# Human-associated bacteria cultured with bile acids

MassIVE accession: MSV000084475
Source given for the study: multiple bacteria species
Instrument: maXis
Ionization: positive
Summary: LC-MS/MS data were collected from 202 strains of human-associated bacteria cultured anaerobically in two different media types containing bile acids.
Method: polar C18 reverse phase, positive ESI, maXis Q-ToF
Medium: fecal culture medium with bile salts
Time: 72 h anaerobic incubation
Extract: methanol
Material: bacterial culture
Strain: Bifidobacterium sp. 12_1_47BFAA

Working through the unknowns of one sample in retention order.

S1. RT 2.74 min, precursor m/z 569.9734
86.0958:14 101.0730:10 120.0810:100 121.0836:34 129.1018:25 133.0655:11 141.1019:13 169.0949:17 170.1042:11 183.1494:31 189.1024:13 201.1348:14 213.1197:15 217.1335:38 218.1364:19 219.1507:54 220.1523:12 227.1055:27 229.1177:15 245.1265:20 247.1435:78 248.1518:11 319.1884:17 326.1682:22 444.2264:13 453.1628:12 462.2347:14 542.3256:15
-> By mass alone: 120.0810 C8H10N+, 86.0958 C5H12N+.

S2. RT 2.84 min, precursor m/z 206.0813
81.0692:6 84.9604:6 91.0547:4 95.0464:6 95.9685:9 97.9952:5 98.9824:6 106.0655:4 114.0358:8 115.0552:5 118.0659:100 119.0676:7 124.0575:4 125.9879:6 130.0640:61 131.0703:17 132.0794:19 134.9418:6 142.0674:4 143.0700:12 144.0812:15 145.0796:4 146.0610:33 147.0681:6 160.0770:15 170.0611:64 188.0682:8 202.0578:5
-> Composition C11H12NO3+; not identified further. A better scan would help confirm this.

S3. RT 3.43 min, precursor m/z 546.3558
110.0706:11[C5H8N3+] 156.0773:100[C6H10N3O2+] 223.1449:14[C12H19N2O2+] 227.1081:10 227.1432:12[C16H19O+] 243.1547:9 279.2113:13[C21H27+] 289.0881:10 311.0860:9 333.0667:11 337.2492:23[C19H33N2O3+] 338.2565:17[C19H34N2O3+•] 339.9676:9 347.8419:10 355.0647:10 372.2977:12 386.3283:12[C22H44NO4+] 416.0887:10 428.7268:10 430.3168:10[C23H44NO6+] 446.3094:24 448.3297:9 492.3216:40[C30H42N3O3+] 510.3289:48 511.3452:12 528.3478:27 529.3436:10 546.3528:67[precursor]
-> [M+H]+ of C30H47N3O6; a weak lead is His-CA, CC(CCC(=O)NC(Cc1cnc[nH]1)C(=O)O)C1CCC2C3C(O)CC4CC(O)CCC4(C)C3CC(O)C12C or something close to it. Likely class: Steroids and steroid derivatives. Confidence 0.58.

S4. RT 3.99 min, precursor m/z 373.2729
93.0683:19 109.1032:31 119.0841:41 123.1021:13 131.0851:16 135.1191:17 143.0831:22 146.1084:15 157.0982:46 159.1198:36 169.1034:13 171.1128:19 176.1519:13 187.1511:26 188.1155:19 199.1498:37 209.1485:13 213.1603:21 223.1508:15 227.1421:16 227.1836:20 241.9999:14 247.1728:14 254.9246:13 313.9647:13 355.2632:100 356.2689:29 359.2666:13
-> Composition C24H37O3+; not identified further. Some main peaks are unassigned, so the spectrum may be mixed.

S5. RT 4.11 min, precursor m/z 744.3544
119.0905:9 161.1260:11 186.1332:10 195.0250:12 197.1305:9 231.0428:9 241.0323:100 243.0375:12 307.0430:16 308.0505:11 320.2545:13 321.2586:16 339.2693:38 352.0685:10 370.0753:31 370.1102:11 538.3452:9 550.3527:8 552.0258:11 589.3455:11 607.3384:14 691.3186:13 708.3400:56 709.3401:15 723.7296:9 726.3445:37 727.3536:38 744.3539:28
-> Mass differences fit H2O to 726.3445.

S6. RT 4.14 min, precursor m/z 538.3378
83.0860:20[C6H11+] 102.0538:22 107.0853:16[C8H11+] 111.0840:14 130.0505:44[C5H8NO3+] 145.1019:17[C11H13+] 148.0594:69 171.1180:14 173.1320:15[C13H17+] 199.1483:14[C15H19+] 201.1648:16[C15H21+] 209.1369:23 213.1640:31[C16H21+] 225.1655:15 227.1440:54[C16H19O+] 227.1868:32 230.1049:22 230.1805:12 239.1798:18[C18H23+] 255.1819:11 281.1920:18 296.2464:12 319.2444:70 320.2453:15 337.2519:74 338.2585:26[C24H34O+•] 484.3037:100[C29H42NO5+] 485.3087:44
-> Likely Glu-CA, CC(CCC(=O)NC(CCC(=O)O)C(=O)O)C1CCC2C3C(O)CC4CC(O)CCC4(C)C3CC(O)C12C or a close isomer (C29H47NO8, [M+H]+). Likely class: Steroids and steroid derivatives. Confidence 0.74.
Ranked candidates for C29H47NO8 [M+H]+: Glu-CA, CC(CCC(=O)NC(CCC(=O)O)C(=O)O)C1CCC2C3C(O)CC4CC(O)CCC4(C)C3CC(O)C12C (45%) | COC(=O)C(CC(=O)O)NC(=O)CCC(C)C1CCC2C3C(O)CC4CC(O)CCC4(C)C3CC(O)C12C (in silico) (3%) | something else (52%)

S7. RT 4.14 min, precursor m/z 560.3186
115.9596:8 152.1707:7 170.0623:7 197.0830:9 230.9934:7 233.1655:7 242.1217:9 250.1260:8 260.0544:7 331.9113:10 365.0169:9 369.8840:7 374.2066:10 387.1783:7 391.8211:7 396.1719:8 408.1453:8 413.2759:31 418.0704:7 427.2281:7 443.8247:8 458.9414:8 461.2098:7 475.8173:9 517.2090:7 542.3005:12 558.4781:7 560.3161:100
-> Composition C29H47NNaO8+; not identified further. This ion alone may not settle the call.

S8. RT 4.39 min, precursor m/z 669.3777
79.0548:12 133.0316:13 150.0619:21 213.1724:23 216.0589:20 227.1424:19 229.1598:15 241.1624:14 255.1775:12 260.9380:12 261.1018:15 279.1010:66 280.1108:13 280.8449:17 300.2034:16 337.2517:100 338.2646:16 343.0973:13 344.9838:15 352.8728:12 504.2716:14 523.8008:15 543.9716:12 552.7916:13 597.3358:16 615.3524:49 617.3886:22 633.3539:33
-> Mass differences fit 2 H2O to 633.3539. By mass alone: 79.0548 C6H7+.

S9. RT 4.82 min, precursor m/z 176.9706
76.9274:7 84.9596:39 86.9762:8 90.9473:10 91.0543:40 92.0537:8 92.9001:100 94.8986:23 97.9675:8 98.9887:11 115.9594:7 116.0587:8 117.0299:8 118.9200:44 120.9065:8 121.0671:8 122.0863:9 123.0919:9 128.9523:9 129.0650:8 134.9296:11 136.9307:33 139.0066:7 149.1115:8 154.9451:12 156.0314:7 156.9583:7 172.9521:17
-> Unassigned.

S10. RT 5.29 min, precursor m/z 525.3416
86.0617:7 95.0866:9 121.1009:10[C9H13+] 135.1162:8[C10H15+] 136.9220:6 147.1136:8 149.1302:8 150.1311:6 161.1340:9 166.9303:6 175.1495:8 195.1385:12[C12H19O2+] 201.9224:7 219.1746:9[C15H23O+] 241.1611:6 247.1730:7 264.8993:7 275.2001:16[C18H27O2+] 277.0114:6 314.9264:6 315.9303:6 321.2597:29 339.2643:9 357.2806:100[C24H37O2+] 358.2857:38 443.1751:7 468.0592:6 490.2990:6
-> Tentative composition C29H49O8+. Confidence 0.82.

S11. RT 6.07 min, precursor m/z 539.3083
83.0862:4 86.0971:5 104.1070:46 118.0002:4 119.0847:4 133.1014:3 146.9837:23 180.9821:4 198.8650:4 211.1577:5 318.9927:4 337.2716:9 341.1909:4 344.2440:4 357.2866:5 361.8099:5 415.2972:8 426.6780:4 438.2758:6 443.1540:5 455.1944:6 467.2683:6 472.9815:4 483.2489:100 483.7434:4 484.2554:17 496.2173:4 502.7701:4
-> By mass alone: 104.1070 C5H14NO+, 86.0971 C5H12N+.
